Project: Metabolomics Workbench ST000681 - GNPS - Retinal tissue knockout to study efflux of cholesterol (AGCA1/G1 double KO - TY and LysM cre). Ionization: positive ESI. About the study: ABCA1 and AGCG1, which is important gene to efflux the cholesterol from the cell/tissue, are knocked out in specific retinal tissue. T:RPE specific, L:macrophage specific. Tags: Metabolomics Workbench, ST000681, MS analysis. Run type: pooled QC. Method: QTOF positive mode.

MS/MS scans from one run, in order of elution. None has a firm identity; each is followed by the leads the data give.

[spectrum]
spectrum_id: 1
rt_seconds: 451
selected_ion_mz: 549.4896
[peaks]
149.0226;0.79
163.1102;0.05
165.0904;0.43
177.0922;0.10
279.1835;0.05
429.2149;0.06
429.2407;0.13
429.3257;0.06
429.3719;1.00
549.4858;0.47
Ion formula probably C35H65O4+.

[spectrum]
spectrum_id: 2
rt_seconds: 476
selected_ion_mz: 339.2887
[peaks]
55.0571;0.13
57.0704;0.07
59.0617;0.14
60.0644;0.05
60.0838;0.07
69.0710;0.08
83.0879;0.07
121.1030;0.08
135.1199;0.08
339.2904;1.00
Ion formula C21H39O3+; adduct and structure open. May be an in-source fragment.

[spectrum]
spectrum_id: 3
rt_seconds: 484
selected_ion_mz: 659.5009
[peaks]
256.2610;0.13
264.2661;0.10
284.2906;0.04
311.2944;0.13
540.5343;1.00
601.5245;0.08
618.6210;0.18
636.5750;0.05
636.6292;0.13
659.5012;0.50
Ion formula probably C39H72KO5+. This ion alone may not settle the call. Much of the strong signal is not assigned to this ion.

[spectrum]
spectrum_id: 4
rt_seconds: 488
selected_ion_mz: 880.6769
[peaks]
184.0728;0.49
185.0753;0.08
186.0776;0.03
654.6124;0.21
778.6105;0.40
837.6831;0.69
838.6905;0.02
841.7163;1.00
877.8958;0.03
Ion formula probably C51H95NO8P+.

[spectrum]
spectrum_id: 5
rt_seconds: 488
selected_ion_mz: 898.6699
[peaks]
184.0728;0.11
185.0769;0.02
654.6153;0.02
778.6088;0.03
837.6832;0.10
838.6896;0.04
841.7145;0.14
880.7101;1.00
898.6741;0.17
Ion formula probably C52H94NNaO7P+. This ion alone may not settle the call. Much of the strong signal is not assigned to this ion.

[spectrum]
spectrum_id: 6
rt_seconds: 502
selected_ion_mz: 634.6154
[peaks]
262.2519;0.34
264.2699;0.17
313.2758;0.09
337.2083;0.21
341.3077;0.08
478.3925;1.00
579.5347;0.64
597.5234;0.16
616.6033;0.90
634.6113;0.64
Ion formula probably C41H80NO3+.

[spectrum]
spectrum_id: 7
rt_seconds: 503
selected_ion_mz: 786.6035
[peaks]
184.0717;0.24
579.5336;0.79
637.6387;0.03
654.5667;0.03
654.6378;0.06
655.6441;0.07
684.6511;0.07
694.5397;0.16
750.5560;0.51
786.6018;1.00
Ion formula probably C44H85NO8P+.
Peaks: 786.6018 C44H85NO8P+ precursor; 694.5397 C37H77NO8P+ (C7H8 lost); 654.6378 C41H84NO4+ (C3HO4P lost); 579.5336 C37H71O4+; 184.0717 C5H15NO4P+

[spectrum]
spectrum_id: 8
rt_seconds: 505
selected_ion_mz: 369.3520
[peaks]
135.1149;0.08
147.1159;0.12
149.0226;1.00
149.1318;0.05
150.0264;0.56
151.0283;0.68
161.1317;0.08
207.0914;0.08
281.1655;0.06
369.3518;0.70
Ion formula probably C27H45+. This scan alone may not settle the call. Much of the strong signal is not assigned to this ion.

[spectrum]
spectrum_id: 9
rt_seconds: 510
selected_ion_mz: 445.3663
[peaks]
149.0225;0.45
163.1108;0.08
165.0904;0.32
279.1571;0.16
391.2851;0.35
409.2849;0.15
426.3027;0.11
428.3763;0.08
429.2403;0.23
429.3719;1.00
Ion formula probably C29H49O3+. The call may need more than this one scan.

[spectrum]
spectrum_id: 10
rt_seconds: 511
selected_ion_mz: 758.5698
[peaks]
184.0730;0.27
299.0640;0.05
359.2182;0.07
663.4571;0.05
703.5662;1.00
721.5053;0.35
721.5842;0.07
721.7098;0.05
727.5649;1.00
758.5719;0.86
Ion formula probably C42H81NO8P+.

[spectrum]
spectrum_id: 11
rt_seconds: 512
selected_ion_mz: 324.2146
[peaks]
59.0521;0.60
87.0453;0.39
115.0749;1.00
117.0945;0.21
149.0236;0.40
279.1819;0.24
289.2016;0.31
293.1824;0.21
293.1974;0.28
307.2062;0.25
No confident formula. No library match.

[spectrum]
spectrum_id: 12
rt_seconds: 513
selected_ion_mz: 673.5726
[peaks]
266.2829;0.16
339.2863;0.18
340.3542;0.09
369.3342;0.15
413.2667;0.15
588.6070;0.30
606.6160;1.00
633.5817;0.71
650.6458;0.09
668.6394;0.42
Ion formula probably C41H78NaO5+. This ion alone may not settle the call.

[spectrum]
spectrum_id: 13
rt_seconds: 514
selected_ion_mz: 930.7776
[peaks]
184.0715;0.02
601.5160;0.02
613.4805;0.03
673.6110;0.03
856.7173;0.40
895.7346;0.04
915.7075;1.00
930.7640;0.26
Ion formula probably C57H104NO8+. The call may need more than this one scan. Much of the strong signal is not assigned to this ion.

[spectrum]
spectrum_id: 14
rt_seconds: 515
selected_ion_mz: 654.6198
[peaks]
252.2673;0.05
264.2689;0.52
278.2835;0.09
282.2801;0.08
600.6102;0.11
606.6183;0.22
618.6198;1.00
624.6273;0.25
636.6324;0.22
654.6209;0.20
Ion formula probably C44H80NO2+.

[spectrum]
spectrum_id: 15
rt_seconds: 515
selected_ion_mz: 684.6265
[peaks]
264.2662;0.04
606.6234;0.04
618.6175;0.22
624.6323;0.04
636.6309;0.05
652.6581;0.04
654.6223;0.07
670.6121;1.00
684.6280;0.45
Probably Cer 43:2;O2, C43H83NO3, as [M+Na]+. This ion alone may not settle the call.
Peaks: 684.6280 C43H83NNaO3+ precursor; 670.6121 C42H81NNaO3+ (CH2 lost); 636.6309 C41H82NO3+ (C2HNa lost)

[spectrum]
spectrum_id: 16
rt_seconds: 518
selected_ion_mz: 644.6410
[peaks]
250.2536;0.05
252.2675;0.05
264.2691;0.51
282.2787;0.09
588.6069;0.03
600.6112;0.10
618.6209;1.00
Ion formula probably C43H82NO2+.
Peaks: 618.6209 C41H80NO2+ (C2H2 lost); 600.6112 C41H78NO+ (C2H4O lost); 282.2787 C18H36NO+; 264.2691 C18H34N+; 252.2675 C17H34N+; 250.2536 C17H32N+

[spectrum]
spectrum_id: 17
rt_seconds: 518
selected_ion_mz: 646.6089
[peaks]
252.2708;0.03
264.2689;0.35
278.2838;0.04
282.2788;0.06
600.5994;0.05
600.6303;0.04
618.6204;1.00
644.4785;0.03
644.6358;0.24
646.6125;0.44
Ion formula C40H81NNaO3+; adduct and structure open. This ion alone may not settle the call.

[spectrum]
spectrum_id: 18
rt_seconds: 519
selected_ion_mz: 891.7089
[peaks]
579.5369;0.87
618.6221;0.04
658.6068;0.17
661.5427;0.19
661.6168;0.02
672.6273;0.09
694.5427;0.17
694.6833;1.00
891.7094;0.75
Ion formula probably C55H96NaO7+.
Peaks: 891.7094 C55H96NaO7+ precursor; 661.5427 C41H73O6+; 579.5369 C37H71O4+

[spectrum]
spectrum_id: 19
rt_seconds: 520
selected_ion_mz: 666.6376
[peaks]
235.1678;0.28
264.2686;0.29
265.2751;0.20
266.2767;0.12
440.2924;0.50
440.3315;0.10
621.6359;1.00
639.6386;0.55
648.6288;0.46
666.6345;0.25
Ion formula probably C42H84NO4+. This scan alone may not settle the call.
Peaks: 666.6345 C42H84NO4+ precursor; 648.6288 C42H82NO3+ (H2O lost); 264.2686 C18H34N+; 235.1678 C15H23O2+

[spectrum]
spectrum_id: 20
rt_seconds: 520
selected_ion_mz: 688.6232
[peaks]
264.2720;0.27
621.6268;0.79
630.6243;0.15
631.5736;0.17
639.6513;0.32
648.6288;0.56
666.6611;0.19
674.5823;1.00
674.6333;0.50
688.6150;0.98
Ion formula probably C42H83NNaO4+. This ion alone may not settle the call. Much of the strong signal is not assigned to this ion.

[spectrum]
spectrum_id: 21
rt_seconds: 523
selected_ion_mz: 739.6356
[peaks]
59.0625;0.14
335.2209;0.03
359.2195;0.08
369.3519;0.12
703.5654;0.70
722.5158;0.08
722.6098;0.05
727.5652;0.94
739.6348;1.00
Ion formula probably C47H83N2O4+. This ion alone may not settle the call. Much of the strong signal is not assigned to this ion.

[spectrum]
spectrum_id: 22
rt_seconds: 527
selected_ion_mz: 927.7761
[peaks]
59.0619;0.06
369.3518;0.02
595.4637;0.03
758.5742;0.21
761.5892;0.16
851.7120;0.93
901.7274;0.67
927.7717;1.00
Ion formula probably C57H103N2O7+. This ion alone may not settle the call.
Peaks: 927.7717 C57H103N2O7+ precursor; 851.7120 C55H95O6+ (C2H8N2O lost)

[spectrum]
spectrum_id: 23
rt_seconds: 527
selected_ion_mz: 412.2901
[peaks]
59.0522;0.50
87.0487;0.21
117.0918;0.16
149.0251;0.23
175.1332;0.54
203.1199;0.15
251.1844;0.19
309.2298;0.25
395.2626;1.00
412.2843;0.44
Mass differences fit NH3 to 395.2626. Small ions: 117.0918 C6H13O2+. No confident formula. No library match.

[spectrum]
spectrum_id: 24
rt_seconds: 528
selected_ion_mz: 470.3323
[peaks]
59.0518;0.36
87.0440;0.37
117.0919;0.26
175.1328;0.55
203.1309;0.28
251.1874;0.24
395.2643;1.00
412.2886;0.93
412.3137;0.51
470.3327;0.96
Small ions: 117.0919 C6H13O2+, 87.0440 C4H7O2+. No confident formula. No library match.

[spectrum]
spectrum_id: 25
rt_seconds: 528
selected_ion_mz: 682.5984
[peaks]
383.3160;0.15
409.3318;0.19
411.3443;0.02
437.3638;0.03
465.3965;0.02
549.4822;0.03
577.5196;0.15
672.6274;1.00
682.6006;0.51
Ion formula C41H80NO6+; adduct and structure open.

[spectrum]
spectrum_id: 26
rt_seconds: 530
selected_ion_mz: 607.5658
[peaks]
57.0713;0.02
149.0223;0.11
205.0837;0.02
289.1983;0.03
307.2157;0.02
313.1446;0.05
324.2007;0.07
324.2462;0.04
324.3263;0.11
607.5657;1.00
No confident formula. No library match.

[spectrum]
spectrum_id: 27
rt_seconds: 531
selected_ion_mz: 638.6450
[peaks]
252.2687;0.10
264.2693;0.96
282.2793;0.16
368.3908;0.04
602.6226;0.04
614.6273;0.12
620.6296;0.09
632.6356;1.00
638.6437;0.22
Ion formula C41H84NO3+; adduct and structure open.

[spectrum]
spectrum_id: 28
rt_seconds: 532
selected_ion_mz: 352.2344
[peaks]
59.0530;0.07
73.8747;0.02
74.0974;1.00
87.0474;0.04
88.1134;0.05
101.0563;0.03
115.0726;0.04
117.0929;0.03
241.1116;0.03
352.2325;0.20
Small ions: 74.0974 C4H12N+. Candidate ion formulas, none certain: C16H34NO7+ (score 0.30, explains 39%). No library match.

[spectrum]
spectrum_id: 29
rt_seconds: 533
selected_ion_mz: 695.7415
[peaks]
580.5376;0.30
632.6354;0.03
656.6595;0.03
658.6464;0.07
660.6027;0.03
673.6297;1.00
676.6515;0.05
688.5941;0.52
Reads as inorganic or metal-containing ion. This scan alone may not settle the call.

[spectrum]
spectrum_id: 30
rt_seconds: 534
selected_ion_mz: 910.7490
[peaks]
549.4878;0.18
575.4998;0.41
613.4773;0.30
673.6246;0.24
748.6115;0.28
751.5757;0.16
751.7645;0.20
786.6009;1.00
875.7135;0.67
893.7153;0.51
Ion formula probably C55H101NNaO7+. This ion alone may not settle the call.
Peaks: 893.7153 C55H98NaO7+ (NH3 lost); 748.6115 C45H82NO7+ (C10H19Na lost); 673.6246 C46H82NaO+

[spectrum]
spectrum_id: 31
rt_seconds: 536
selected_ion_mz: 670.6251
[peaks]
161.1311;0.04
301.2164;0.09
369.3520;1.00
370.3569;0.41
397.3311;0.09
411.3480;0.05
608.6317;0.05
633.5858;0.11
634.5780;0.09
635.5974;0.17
Candidate ion formulas, none certain: C43H80N3O2+ (score 0.32, explains 77%). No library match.

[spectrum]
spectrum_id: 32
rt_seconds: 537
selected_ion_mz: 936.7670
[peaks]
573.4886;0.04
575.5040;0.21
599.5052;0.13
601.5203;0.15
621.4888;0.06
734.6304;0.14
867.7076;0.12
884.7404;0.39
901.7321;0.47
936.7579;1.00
Ion formula probably C57H103NNaO7+. This ion alone may not settle the call.

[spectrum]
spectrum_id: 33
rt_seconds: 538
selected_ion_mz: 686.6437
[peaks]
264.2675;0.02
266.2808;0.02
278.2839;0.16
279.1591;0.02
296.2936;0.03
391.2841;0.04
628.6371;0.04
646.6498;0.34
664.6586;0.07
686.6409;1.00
Probably Cer 43:1;O2, C43H85NO3, as [M+Na]+. This ion alone may not settle the call.
Peaks: 686.6409 C43H85NNaO3+ precursor; 296.2936 C19H38NO+; 278.2839 C19H36N+

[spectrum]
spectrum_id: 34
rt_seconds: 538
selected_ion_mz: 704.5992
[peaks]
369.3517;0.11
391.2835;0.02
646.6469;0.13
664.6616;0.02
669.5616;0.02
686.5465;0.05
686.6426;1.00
Ion formula C47H78NO3+; adduct and structure open. This scan alone may not settle the call. Much of the strong signal is not assigned to this ion.
